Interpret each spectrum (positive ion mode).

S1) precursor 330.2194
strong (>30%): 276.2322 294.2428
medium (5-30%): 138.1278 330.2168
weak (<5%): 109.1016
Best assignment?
Neutral losses: HCl to 294.2428. By mass alone: 138.1278 C9H16N+. Observed at 8.1 min.

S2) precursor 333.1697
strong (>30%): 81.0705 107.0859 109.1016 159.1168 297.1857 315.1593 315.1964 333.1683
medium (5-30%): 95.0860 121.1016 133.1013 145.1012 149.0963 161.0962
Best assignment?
Neutral losses: H2O to 315.1593. By mass alone: 161.0962 C11H13O+, 149.0963 C10H13O+, 133.1013 C10H13+, 121.1016 C9H13+, 109.1016 C8H13+, 107.0859 C8H11+, 95.0860 C7H11+, 81.0705 C6H9+. Observed at 8.5 min.

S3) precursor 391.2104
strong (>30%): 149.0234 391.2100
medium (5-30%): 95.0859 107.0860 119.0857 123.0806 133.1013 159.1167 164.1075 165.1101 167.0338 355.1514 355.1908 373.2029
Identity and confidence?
Likely formula C22H30O6 ([M+H]+, ion C22H31O6+). Observed at 7.8 min.
Peak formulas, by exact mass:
- 95.0859: C7H11+
- 107.0860: C8H11+
- 119.0857: C9H11+
- 123.0806: C8H11O+
- 133.1013: C10H13+
- 149.0234: C8H5O3+
- 159.1167: C12H15+
- 167.0338: C8H7O4+
- 355.1908: C22H27O4+ (loss of 2 H2O)
- 373.2029: C22H29O5+ (loss of H2O)
- 391.2100: precursor

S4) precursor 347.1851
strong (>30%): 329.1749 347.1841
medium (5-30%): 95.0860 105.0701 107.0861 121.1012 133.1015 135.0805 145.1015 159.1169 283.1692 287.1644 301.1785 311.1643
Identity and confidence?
Neutral losses: H2O to 329.1749, 2 H2O to 311.1643, C2H4O2 to 287.1644, CH2O2 + H2O to 283.1692. By mass alone: 159.1169 C12H15+, 145.1015 C11H13+, 135.0805 C9H11O+, 133.1015 C10H13+, 121.1012 C9H13+, 107.0861 C8H11+, 105.0701 C8H9+, 95.0860 C7H11+. Observed at 8.6 min.

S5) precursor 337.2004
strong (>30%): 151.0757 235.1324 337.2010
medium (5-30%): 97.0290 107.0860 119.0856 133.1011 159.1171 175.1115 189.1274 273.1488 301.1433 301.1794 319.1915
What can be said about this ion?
Ion formula C19H29O5+; adduct and structure open. Observed at 7.6 min.
Peak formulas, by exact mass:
- 97.0290: C5H5O2+
- 107.0860: C8H11+
- 119.0856: C9H11+
- 133.1011: C10H13+
- 151.0757: C9H11O2+
- 159.1171: C12H15+
- 175.1115: C12H15O+
- 189.1274: C13H17O+
- 273.1488: C17H21O3+ (loss of C2H8O2)
- 319.1915: C19H27O4+ (loss of H2O)
- 337.2010: precursor

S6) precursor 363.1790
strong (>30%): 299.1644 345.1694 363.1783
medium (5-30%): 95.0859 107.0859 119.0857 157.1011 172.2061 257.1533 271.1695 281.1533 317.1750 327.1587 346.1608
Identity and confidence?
Ranked ion formulas (unconfirmed): C15H28ClN4O4+ (score 0.13, explains 91%). Neutral losses: H2O to 345.1694, 2 H2O to 327.1587, CH2O2 to 317.1750, CH2O2 + H2O to 299.1644. By mass alone: 172.2061 C11H26N+, 119.0857 C9H11+, 107.0859 C8H11+, 95.0859 C7H11+. Observed at 7.5 min.

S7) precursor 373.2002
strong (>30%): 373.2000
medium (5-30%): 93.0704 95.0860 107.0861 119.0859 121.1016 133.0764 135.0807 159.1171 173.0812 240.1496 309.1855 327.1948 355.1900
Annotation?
Best ion formula, uncertain: C22H29O5+. Observed at 8.4 min.
Peak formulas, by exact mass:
- 93.0704: C7H9+
- 95.0860: C7H11+
- 107.0861: C8H11+
- 119.0859: C9H11+
- 121.1016: C9H13+
- 135.0807: C9H11O+
- 159.1171: C12H15+
- 173.0812: C8H13O4+
- 309.1855: C21H25O2+ (loss of CH2O2 + H2O)
- 373.2000: precursor

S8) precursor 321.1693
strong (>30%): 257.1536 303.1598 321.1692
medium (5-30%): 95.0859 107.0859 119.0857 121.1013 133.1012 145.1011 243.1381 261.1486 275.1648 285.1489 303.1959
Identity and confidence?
Likely formula C18H24O5 ([M+H]+, ion C18H25O5+). Observed at 7.9 min.
Peak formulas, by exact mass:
- 95.0859: C7H11+
- 107.0859: C8H11+
- 119.0857: C9H11+
- 121.1013: C9H13+
- 133.1012: C10H13+
- 145.1011: C11H13+
- 243.1381: C16H19O2+ (loss of C2H6O3)
- 257.1536: C17H21O2+ (loss of CH2O2 + H2O)
- 261.1486: C16H21O3+ (loss of C2H4O2)
- 275.1648: C17H23O3+ (loss of CH2O2)
- 285.1489: C18H21O3+ (loss of 2 H2O)
- 303.1598: C18H23O4+ (loss of H2O)
- 321.1692: precursor

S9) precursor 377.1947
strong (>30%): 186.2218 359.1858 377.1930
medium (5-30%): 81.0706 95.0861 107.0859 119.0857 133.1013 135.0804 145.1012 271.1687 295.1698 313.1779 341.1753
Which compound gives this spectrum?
Neutral losses: H2O to 359.1858, 2 H2O to 341.1753. By mass alone: 145.1012 C11H13+, 135.0804 C9H11O+, 133.1013 C10H13+, 119.0857 C9H11+, 107.0859 C8H11+, 95.0861 C7H11+, 81.0706 C6H9+. Observed at 7.8 min.

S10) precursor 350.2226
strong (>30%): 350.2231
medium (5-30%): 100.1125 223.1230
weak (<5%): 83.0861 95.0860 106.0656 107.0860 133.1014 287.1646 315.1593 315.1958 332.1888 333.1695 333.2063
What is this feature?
By mass alone: 133.1014 C10H13+, 107.0860 C8H11+, 106.0656 C7H8N+, 100.1125 C6H14N+, 95.0860 C7H11+, 83.0861 C6H11+. Observed at 8.4 min.

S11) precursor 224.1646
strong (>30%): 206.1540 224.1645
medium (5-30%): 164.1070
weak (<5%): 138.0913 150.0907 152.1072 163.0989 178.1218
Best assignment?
Likely formula C13H21NO2 ([M+H]+, ion C13H22NO2+). Observed at 8.0 min.
Peak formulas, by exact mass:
- 138.0913: C8H12NO+ (loss of C5H10O)
- 152.1072: C9H14NO+ (loss of C4H8O)
- 164.1070: C10H14NO+ (loss of C3H8O)
- 206.1540: C13H20NO+ (loss of H2O)
- 224.1645: precursor

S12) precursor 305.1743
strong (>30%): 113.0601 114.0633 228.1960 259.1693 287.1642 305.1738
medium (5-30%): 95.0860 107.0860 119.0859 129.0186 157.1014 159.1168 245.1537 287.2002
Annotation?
Neutral losses: H2O to 287.1642, CH2O2 to 259.1693, C2H4O2 to 245.1537, C6H10O4 to 159.1168. By mass alone: 157.1014 C12H13+, 129.0186 C5H5O4+, 119.0859 C9H11+, 113.0601 C6H9O2+, 107.0860 C8H11+, 95.0860 C7H11+. Observed at 8.4 min.

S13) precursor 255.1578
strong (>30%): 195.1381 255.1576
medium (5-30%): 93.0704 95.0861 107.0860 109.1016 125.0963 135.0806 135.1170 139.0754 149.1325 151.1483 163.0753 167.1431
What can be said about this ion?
Neutral losses: C2H4O2 to 195.1381, C6H10O4 to 109.1016. By mass alone: 151.1483 C11H19+, 149.1325 C11H17+, 135.1170 C10H15+, 135.0806 C9H11O+, 125.0963 C8H13O+, 109.1016 C8H13+, 107.0860 C8H11+, 95.0861 C7H11+, 93.0704 C7H9+. Observed at 8.3 min.

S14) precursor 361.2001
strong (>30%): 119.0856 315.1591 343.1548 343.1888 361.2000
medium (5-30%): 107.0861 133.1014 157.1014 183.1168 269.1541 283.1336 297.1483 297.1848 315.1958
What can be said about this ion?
Best ion formula, uncertain: C21H29O5+. Observed at 7.5 min.
Peak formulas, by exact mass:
- 107.0861: C8H11+
- 119.0856: C9H11+
- 133.1014: C10H13+
- 157.1014: C12H13+
- 183.1168: C14H15+
- 269.1541: C18H21O2+ (loss of C3H8O3)
- 283.1336: C18H19O3+ (loss of C3H10O2)
- 315.1591: C19H23O4+ (loss of C2H6O)
- 315.1958: C20H27O3+ (loss of CH2O2)
- 361.2000: precursor
Ranked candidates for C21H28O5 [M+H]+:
- 0.10 Aldosterone, CC12CCC(=O)C=C1CCC1C2C(O)CC2(C=O)C(C(=O)CO)CCC12
- 0.90 not listed

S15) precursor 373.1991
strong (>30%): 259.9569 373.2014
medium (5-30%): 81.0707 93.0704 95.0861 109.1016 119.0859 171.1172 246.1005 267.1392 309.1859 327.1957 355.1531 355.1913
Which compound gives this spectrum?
Best ion formula, uncertain: C20H30NaO5+. A better scan would help confirm this. Observed at 7.6 min.
Peak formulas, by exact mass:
- 81.0707: C6H9+
- 93.0704: C7H9+
- 95.0861: C7H11+
- 109.1016: C8H13+
- 119.0859: C9H11+
- 171.1172: C13H15+
- 267.1392: C18H19O2+
- 373.2014: precursor

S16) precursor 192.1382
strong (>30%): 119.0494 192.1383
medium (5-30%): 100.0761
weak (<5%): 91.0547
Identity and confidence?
Tentatively DEET, CCN(CC)C(=O)c1cccc(C)c1 (C12H17NO, [M+H]+). Class: Benzene and substituted derivatives. Observed at 7.4 min.
Peak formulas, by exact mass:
- 91.0547: C7H7+
- 100.0761: C5H10NO+ (loss of C7H8)
- 119.0494: C8H7O+ (loss of C4H11N)
- 192.1383: precursor
Ranked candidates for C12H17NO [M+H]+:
- 0.58 DEET, CCN(CC)C(=O)c1cccc(C)c1
- 0.06 N,N-diethyl-4-methylbenzamide, CCN(CC)C(=O)c1ccc(C)cc1
- 0.04 N,N-diethyl-2-methylbenzamide, CCN(CC)C(=O)c1ccccc1C
- 0.32 not listed

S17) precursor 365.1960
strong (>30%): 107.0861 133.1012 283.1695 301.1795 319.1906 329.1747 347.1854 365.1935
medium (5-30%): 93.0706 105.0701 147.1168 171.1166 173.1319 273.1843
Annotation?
By mass alone: 133.1012 C10H13+, 107.0861 C8H11+, 105.0701 C8H9+, 93.0706 C7H9+. Observed at 7.7 min.

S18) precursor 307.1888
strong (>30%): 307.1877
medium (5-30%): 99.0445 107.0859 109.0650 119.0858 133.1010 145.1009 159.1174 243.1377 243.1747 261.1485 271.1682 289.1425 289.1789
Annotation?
Neutral losses: H2O to 289.1789, 2 H2O to 271.1682, C2H6O to 261.1485, CH2O2 + H2O to 243.1747. By mass alone: 119.0858 C9H11+, 109.0650 C7H9O+, 107.0859 C8H11+, 99.0445 C5H7O2+. Observed at 7.8 min.

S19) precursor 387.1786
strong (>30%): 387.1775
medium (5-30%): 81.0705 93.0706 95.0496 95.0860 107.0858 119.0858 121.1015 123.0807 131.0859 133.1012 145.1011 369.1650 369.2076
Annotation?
Best ion formula, uncertain: C20H28NaO6+. This ion alone may not settle the call. Observed at 8.4 min.
Peak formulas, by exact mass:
- 81.0705: C6H9+
- 93.0706: C7H9+
- 95.0496: C6H7O+
- 95.0860: C7H11+
- 107.0858: C8H11+
- 119.0858: C9H11+
- 121.1015: C9H13+
- 123.0807: C8H11O+
- 131.0859: C10H11+
- 133.1012: C10H13+
- 145.1011: C11H13+
- 387.1775: precursor

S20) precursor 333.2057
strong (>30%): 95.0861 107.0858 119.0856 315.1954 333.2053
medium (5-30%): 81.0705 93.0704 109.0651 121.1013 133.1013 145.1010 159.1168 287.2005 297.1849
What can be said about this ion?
Likely formula C20H28O4 ([M+H]+, ion C20H29O4+). Observed at 8.6 min.
Peak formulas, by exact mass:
- 81.0705: C6H9+
- 93.0704: C7H9+
- 95.0861: C7H11+
- 107.0858: C8H11+
- 109.0651: C7H9O+
- 119.0856: C9H11+
- 121.1013: C9H13+
- 133.1013: C10H13+
- 145.1010: C11H13+
- 159.1168: C12H15+
- 287.2005: C19H27O2+ (loss of CH2O2)
- 297.1849: C20H25O2+ (loss of 2 H2O)
- 333.2053: precursor

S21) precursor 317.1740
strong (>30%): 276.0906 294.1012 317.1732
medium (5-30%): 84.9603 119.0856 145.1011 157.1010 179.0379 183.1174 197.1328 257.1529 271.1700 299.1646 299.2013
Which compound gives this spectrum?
Neutral losses: H2O to 299.1646, CH2O2 to 271.1700, C2H4O2 to 257.1529. By mass alone: 119.0856 C9H11+. Observed at 7.8 min.

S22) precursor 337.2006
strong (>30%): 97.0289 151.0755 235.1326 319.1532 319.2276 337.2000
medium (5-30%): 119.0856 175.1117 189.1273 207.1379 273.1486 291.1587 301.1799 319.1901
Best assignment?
Ion formula C19H29O5+; adduct and structure open. Observed at 7.2 min.
Peak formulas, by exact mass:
- 97.0289: C5H5O2+
- 119.0856: C9H11+
- 151.0755: C9H11O2+
- 175.1117: C12H15O+
- 189.1273: C13H17O+
- 207.1379: C13H19O2+
- 273.1486: C17H21O3+ (loss of C2H8O2)
- 301.1799: C19H25O3+ (loss of 2 H2O)
- 337.2000: precursor

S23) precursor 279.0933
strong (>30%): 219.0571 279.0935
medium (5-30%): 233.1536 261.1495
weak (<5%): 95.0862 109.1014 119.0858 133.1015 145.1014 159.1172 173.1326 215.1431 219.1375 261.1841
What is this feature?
Ion formula C18H16OP+; adduct and structure open. Observed at 8.2 min.

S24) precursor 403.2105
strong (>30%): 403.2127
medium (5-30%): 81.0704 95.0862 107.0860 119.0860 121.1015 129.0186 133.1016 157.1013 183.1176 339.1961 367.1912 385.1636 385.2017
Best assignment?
Best ion formula, uncertain: C23H31O6+. Observed at 7.6 min.
Peak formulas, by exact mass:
- 81.0704: C6H9+
- 95.0862: C7H11+
- 107.0860: C8H11+
- 119.0860: C9H11+
- 121.1015: C9H13+
- 129.0186: C5H5O4+
- 133.1016: C10H13+
- 157.1013: C12H13+
- 183.1176: C14H15+
- 339.1961: C22H27O3+ (loss of CH2O2 + H2O)
- 367.1912: C23H27O4+ (loss of 2 H2O)
- 385.2017: C23H29O5+ (loss of H2O)
- 403.2127: precursor

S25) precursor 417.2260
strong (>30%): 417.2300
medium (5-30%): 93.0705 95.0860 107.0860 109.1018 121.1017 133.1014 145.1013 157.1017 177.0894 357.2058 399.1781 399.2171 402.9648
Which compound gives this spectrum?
Ion formula C24H33O6+; adduct and structure open. A better scan would help confirm this. Observed at 8.2 min.
Peak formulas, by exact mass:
- 93.0705: C7H9+
- 95.0860: C7H11+
- 107.0860: C8H11+
- 109.1018: C8H13+
- 121.1017: C9H13+
- 133.1014: C10H13+
- 145.1013: C11H13+
- 157.1017: C12H13+
- 399.2171: C24H31O5+ (loss of H2O)
- 417.2300: precursor
Ranked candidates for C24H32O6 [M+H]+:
- 0.21 Terreustoxin H, C=C1CC2C3(C)CCC(=O)C(C)(C)C3C(O)C(=O)C2(C)C2C(=O)OC(C)C(=O)C12C
- 0.05 Atranone C, CC1=CCC2=C(C(C)C)CC(=O)OC2(C)CCC(C)=C2OC(=O)C3C2C1OC3(C)O
- 0.03 Bufarenogin, CC12CCC(O)CC1CCC1C2C(=O)C(O)C2(C)C(c3ccc(=O)oc3)CCC12O
- 0.71 not listed

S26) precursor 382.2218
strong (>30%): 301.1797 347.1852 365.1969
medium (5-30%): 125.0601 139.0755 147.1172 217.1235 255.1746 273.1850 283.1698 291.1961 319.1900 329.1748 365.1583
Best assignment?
Likely formula C20H28O6 ([M+NH4]+, ion C20H32NO6+). Observed at 7.8 min.

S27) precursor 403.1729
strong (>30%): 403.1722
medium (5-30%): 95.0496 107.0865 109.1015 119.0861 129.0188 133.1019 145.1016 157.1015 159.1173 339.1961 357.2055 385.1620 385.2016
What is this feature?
Best ion formula, uncertain: C20H28NaO7+. Observed at 7.7 min.
Peak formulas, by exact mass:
- 95.0496: C6H7O+
- 107.0865: C8H11+
- 109.1015: C8H13+
- 119.0861: C9H11+
- 129.0188: C5H5O4+
- 133.1019: C10H13+
- 145.1016: C11H13+
- 157.1015: C12H13+
- 159.1173: C12H15+
- 403.1722: precursor

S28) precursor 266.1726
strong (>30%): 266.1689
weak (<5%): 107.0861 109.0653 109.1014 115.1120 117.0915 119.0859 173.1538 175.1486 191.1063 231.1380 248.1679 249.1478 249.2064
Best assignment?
Neutral losses: NH3 to 249.1478. By mass alone: 173.1538 C10H21O2+, 117.0915 C6H13O2+, 115.1120 C7H15O+, 109.1014 C8H13+. Observed at 8.1 min.

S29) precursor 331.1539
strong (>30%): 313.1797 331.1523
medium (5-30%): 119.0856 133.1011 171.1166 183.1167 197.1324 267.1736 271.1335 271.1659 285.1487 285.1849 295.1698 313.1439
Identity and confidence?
Neutral losses: H2O to 313.1439, CH2O2 to 285.1487, C2H4O2 to 271.1335. By mass alone: 133.1011 C10H13+, 119.0856 C9H11+. Observed at 7.3 min.

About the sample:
Source given for the study: environmental samples
MS platform: Q Exactive
Preparation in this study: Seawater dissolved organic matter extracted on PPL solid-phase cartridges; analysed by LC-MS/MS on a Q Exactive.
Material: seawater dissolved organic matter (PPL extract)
Extract: PPL solid phase extraction
Setting: coastal survey (MBHUI)
Study: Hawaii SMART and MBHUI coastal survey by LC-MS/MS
